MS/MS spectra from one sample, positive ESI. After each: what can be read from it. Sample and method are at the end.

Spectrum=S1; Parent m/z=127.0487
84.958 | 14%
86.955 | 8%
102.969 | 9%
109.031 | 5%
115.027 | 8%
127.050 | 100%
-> Reads as inorganic or metal-containing ion. A better scan would help confirm this. (p = 0.55). Retention time: 34 s.

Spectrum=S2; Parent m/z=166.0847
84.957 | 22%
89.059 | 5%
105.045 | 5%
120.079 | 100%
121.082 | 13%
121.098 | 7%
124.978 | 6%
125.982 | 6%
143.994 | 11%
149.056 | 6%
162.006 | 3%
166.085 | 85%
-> Best ion formula, uncertain: C7H13NNaO2+. A better scan would help confirm this. Retention time: 51 s.

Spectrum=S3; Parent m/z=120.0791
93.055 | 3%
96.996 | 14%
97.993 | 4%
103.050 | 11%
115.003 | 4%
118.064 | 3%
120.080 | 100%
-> Small ions: 93.055 C3H9O3+. Retention time: 53 s.

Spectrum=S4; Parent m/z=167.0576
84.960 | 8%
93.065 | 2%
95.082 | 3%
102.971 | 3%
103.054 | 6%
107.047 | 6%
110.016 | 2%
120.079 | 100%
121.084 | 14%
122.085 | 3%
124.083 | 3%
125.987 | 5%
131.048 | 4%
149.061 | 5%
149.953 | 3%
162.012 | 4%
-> Best ion formula, uncertain: C6H7N4O2+. Some main peaks are unassigned, so the spectrum may be mixed. Retention time: 60 s.

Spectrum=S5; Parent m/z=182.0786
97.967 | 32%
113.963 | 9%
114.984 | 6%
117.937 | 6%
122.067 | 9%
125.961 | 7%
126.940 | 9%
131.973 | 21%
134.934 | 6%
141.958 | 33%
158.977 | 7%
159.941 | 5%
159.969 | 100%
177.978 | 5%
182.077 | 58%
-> Reads as inorganic or metal-containing ion. (p = 0.80). Retention time: 64 s.

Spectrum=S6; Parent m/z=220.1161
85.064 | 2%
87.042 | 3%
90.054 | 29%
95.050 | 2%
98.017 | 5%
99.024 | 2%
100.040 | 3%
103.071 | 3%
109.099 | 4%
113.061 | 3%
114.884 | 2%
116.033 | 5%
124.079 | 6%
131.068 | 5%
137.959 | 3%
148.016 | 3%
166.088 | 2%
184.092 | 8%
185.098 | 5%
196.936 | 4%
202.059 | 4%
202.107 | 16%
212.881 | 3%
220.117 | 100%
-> Best ion formula, uncertain: C12H15N2O2+. What was isolated is the M+1 isotope of that ion. Retention time: 91 s.

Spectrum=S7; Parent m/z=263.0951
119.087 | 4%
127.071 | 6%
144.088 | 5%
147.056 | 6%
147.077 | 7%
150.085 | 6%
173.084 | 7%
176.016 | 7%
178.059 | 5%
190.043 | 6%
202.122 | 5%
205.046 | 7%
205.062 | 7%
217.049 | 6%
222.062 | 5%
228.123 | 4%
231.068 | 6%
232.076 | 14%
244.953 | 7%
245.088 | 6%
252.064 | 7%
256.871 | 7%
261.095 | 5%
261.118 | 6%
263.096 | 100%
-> Best ion formula, uncertain: C12H15N4OS+. A better scan would help confirm this. Retention time: 111 s.

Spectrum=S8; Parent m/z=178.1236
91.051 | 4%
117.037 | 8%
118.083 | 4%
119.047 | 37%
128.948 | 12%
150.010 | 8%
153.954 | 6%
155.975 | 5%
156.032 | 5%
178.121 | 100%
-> The ion is C11H16NO+. A better scan would help confirm this. Retention time: 114 s.

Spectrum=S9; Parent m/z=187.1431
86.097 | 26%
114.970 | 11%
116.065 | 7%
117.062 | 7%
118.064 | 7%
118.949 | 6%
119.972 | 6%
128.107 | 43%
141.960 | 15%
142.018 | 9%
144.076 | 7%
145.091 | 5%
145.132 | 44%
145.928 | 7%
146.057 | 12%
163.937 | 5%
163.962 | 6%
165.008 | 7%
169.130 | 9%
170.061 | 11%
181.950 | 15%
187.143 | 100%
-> Best ion formula, uncertain: C9H19N2O2+. Retention time: 119 s.

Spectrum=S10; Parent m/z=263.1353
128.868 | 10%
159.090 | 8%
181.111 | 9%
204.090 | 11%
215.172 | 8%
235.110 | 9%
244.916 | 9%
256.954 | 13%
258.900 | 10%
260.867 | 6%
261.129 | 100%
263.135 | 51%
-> Best ion formula, uncertain: C12H20N2NaO3+. This ion alone may not settle the call. Retention time: 127 s.

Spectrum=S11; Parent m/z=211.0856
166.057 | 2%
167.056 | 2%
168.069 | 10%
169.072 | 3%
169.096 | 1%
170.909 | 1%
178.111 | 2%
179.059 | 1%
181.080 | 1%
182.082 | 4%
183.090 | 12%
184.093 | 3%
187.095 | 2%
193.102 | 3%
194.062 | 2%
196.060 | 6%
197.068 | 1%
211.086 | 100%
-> The ion is C13H11N2O+. A better scan would help confirm this. Retention time: 128 s.

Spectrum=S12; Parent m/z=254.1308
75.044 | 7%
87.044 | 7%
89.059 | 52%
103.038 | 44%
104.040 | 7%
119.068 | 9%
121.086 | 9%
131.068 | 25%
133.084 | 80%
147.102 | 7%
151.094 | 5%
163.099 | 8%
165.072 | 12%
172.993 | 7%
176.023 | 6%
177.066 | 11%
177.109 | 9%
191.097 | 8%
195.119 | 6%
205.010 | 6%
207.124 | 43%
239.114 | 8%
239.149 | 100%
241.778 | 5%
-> Not annotated. Retention time: 129 s.

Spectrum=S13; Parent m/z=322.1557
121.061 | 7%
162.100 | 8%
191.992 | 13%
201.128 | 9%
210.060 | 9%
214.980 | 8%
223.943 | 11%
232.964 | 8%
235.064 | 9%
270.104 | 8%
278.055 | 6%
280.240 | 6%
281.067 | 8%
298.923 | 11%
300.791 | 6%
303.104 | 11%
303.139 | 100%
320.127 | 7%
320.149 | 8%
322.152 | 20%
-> Best ion formula, uncertain: C19H20N3O2+. A better scan would help confirm this. Retention time: 133 s.

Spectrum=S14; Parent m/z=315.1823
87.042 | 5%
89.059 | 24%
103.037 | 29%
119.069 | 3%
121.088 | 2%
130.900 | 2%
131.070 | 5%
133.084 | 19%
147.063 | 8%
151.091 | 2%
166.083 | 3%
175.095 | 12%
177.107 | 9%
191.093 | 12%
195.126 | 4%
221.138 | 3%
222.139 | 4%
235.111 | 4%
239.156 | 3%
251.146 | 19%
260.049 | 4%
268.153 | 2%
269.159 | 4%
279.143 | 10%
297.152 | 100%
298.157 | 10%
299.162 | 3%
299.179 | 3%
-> Reads as magnesium adduct ion (MgC15H31O3S+). (p = 0.50). Retention time: 140 s.

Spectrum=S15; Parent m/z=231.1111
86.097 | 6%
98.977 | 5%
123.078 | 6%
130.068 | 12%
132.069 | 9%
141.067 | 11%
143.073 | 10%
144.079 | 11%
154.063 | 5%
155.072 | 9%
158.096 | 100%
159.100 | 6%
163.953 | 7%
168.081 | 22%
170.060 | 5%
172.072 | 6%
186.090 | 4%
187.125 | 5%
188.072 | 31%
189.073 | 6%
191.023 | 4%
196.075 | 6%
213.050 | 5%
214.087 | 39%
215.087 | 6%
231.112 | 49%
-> Tentatively Tetrahydroharman-3-carboxylic acid, CC1NC(C(=O)O)Cc2c1[nH]c1ccccc21 (C13H14N2O2, [M+H]+). A better scan would help confirm this. (p = 0.62). Retention time: 143 s.
Chance of each structure for C13H14N2O2 [M+H]+: Tetrahydroharman-3-carboxylic acid, CC1NC(C(=O)O)Cc2c1[nH]c1ccccc21, p=0.62; not listed, p=0.38
Peaks: 158.096: C11H12N+; 168.081: C12H10N+; 170.060: C11H8NO+; 196.075: C13H10NO+; 214.087: C13H12NO2+; 231.112: C13H15N2O2+ precursor

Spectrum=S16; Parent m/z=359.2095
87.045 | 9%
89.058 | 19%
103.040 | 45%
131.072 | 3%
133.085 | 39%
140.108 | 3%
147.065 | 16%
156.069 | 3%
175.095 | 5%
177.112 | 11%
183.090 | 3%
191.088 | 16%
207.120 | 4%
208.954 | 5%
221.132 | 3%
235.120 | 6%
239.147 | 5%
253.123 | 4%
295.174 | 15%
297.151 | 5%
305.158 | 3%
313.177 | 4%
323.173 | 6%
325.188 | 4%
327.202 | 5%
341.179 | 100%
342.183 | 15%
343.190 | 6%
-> Reads as magnesium adduct ion (MgC17H35O4S+). (p = 0.81). Retention time: 149 s.

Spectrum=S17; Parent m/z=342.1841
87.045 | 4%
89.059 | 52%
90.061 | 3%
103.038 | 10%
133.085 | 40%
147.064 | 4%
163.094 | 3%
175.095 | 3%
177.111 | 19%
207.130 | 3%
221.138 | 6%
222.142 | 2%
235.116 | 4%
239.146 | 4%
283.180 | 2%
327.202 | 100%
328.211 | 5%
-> Reads as magnesium adduct ion (MgC18H28N3S+). (p = 0.64). Retention time: 149 s.

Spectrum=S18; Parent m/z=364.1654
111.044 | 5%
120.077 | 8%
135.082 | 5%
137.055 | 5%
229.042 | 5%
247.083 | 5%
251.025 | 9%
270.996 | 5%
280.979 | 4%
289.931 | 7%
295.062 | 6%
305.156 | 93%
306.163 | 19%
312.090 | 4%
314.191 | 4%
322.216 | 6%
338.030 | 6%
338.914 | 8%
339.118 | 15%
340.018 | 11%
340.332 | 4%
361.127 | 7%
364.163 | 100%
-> Best ion formula, uncertain: C21H22N3O3+. Retention time: 151 s.

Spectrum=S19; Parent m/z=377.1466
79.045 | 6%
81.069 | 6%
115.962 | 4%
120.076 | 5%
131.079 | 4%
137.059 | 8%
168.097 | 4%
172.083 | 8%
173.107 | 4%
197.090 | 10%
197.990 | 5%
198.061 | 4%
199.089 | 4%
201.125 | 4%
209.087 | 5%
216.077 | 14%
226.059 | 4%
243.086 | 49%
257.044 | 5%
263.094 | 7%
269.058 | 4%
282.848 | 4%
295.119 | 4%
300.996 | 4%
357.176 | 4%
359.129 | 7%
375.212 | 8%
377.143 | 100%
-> Tentatively Riboflavin, Cc1cc2nc3c(=O)[nH]c(=O)nc-3n(CC(O)C(O)C(O)CO)c2cc1C (C17H20N4O6, [M+H]+). (p = 0.58). Retention time: 157 s.
Chance of each structure for C17H20N4O6 [M+H]+: Riboflavin, Cc1cc2nc3c(=O)[nH]c(=O)nc-3n(CC(O)C(O)C(O)CO)c2cc1C, p=0.58; Cc1ccc2c(nc3c(=O)[nH]c(=O)nc-3n2CC(O)C(O)C(O)CO)c1C, p=0.08; not listed, p=0.34
Peaks: 81.069: C6H9+; 120.076: C3H10N3O2+; 137.059: C8H9O2+; 168.097: C4H14N3O4+; 173.107: C11H13N2+; 209.087: C5H13N4O5+; 216.077: C11H10N3O2+; 226.059: C12H8N3O2+; 257.044: C14H9O5+; 263.094: C15H11N4O+; 295.119: C16H15N4O2+; 377.143: C17H21N4O6+ precursor

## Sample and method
Source: Homo sapiens
MS platform: maXis impact HD
Method: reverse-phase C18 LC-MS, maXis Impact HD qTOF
Material: stool (fecal swab)
Extract: 90% ethanol-water
Project: American Gut Phase 1 - Metabolomics
